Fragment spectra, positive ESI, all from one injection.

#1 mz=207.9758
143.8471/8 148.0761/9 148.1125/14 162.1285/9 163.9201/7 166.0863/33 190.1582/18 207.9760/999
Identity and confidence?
Unknown. RT = 84.2 min

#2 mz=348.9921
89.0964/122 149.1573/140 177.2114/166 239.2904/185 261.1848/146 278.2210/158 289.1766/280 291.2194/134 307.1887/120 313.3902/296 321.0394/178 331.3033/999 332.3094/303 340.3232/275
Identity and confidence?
Fragments with one fitting formula: 89.0964 C5H13O+. RT = 84.7 min

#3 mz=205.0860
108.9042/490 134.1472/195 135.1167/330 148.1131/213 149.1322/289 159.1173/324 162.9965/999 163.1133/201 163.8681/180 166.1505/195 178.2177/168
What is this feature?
Not annotated. RT = 86.6 min

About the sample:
Organism: Homo sapiens
Acquired on: LTQ Orbitrap Velos
Study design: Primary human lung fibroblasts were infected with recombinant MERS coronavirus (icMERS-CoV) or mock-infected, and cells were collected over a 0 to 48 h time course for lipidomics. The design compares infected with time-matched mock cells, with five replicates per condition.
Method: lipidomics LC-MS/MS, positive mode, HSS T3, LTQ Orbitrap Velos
Time: 12 h
Material: primary lung fibroblasts
Treatment: mock infection (no virus)
Data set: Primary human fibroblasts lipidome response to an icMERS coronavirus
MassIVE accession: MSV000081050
